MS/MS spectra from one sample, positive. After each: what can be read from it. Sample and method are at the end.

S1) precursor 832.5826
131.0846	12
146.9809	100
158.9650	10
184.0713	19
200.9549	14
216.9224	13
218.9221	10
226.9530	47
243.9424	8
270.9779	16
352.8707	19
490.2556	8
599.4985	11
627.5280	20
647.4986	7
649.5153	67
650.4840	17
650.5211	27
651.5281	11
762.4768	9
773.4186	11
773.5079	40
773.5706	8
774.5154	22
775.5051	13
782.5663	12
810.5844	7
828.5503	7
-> Tentative composition C48H83NO8P+. (p = 0.76). RT = 625 s.
Annotated peaks: 131.0846 = C10H11+; 184.0713 = C5H15NO4P+; 490.2556 = C23H41NO8P+; 650.4840 = C38H69NO5P+; 773.5079 = C45H74O8P+; 782.5663 = C44H81NO8P+

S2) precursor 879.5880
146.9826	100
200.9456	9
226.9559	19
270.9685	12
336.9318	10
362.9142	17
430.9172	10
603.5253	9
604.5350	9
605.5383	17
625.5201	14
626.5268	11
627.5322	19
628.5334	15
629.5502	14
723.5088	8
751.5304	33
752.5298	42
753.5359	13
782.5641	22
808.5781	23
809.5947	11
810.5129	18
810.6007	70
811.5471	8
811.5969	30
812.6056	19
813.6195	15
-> Formula: undetermined. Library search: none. RT = 630 s

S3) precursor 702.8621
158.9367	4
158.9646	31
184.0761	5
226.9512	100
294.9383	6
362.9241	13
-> Likely salt cluster ion: C7H14O21P2Na9+. This scan alone may not settle the call. (p = 0.71). RT = 633 s

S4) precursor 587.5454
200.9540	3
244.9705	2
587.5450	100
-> Reads as inorganic or metal-containing ion. This scan alone may not settle the call. (p = 0.78). RT = 635 s

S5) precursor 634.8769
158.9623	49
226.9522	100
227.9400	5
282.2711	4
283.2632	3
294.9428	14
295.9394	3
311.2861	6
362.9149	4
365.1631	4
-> Reads as inorganic or metal-containing ion. (p = 0.80). RT = 636 s

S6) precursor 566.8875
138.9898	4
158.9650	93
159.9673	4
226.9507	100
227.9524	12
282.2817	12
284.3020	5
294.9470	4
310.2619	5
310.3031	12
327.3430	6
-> Reads as inorganic or metal-containing ion. (p = 0.80). RT = 638 s

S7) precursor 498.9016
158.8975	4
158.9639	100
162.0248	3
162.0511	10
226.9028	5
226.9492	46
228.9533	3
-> Reads as inorganic or metal-containing ion. (p = 0.80). RT = 639 s

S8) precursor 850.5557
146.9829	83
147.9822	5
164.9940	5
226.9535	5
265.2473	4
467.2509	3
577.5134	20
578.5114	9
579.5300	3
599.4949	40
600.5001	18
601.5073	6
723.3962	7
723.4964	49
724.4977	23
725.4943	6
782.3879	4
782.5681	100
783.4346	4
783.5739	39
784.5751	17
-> Tentative composition C45H82NNaO10P+. Another ion of the same compound would help confirm this. (p = 0.53). RT = 648 s

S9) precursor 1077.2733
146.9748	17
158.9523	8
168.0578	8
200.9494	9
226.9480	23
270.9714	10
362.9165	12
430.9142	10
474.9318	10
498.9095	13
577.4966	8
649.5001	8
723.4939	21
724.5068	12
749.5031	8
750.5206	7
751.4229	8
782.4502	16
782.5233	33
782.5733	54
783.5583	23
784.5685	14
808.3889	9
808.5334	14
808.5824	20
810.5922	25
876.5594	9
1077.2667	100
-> Reads as siloxane background ion. This scan alone may not settle the call. (p = 0.89). RT = 653 s

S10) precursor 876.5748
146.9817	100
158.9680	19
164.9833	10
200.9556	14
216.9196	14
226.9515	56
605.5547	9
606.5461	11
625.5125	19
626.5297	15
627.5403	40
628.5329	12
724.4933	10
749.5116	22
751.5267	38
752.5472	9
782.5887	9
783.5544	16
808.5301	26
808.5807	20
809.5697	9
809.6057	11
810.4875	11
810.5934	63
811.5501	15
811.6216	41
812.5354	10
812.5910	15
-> Tentative composition C47H84NNaO10P+. Another ion of the same compound would help confirm this. (p = 0.51). RT = 654 s.
Annotated peaks: 200.9556 = C4H3NaO6P+; 605.5547 = C39H73O4+

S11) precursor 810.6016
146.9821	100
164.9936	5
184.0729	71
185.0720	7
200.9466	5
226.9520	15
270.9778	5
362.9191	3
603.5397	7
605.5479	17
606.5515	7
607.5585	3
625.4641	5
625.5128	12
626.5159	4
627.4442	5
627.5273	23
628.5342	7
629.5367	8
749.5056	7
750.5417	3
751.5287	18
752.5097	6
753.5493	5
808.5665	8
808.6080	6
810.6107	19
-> Ion formula C46H85NO8P+; adduct and structure open. (p = 0.96). RT = 654 s.
Annotated peaks: 164.9936 = C4H6O5P+; 184.0729 = C5H15NO4P+; 605.5479 = C39H73O4+; 751.5287 = C43H76O8P+; 753.5493 = C43H78O8P+

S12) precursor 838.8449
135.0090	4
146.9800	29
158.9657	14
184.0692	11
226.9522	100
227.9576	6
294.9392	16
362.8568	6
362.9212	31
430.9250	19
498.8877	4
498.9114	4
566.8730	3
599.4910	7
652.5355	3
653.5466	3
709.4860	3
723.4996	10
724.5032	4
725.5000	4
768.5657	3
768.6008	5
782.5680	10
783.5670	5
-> Likely salt cluster ion: C12H8O20F6Na11+. This scan alone may not settle the call. (p = 0.75). RT = 655 s

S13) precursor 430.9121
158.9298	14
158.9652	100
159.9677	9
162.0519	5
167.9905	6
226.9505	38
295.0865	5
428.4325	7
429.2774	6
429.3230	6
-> Reads as inorganic or metal-containing ion. (p = 0.80). RT = 657 s

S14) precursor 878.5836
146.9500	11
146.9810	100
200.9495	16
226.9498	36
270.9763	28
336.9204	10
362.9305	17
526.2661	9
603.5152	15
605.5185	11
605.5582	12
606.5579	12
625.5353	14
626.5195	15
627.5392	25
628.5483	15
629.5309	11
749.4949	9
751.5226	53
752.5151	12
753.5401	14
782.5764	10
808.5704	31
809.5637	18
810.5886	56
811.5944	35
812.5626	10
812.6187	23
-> Tentative composition C47H86NNaO10P+. Another ion of the same compound would help confirm this. (p = 0.67). RT = 669 s

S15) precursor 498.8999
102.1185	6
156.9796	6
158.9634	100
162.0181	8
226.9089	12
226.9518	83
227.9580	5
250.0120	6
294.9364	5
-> Reads as inorganic or metal-containing ion. (p = 0.80). RT = 671 s

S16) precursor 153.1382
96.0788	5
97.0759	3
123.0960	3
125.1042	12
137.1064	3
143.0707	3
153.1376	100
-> Ion formula C9H17N2+; adduct and structure open. RT = 676 s

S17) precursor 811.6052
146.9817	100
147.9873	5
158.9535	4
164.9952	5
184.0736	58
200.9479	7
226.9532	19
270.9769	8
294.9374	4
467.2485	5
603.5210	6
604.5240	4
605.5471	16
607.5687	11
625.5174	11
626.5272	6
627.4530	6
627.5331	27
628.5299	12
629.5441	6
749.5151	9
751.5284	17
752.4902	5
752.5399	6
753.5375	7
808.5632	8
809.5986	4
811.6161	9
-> Tentative composition C46H85NO8P+. What was isolated is the M+1 isotope of that ion. (p = 0.61). RT = 681 s

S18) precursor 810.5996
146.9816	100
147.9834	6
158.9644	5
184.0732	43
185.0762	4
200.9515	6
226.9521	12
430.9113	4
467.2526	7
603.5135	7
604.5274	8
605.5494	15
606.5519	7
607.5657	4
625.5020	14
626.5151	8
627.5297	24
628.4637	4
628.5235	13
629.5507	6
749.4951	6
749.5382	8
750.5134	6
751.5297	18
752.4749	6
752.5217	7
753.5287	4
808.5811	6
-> Tentative composition C46H85NO8P+. RT = 685 s

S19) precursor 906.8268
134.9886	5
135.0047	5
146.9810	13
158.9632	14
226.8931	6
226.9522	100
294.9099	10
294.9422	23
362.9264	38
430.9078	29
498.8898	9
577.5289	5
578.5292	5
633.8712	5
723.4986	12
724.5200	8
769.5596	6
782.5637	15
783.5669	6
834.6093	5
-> Likely salt cluster ion: C13H13O26Na14+. This scan alone may not settle the call. (p = 0.88). RT = 686 s

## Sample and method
Source given for the study: animalia
Mass spectrometer: maXis
Preparation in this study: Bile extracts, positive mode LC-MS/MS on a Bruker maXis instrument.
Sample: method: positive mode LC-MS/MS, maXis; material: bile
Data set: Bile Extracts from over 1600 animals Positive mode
Keywords: Bile Acids, Animals, Bile Salts
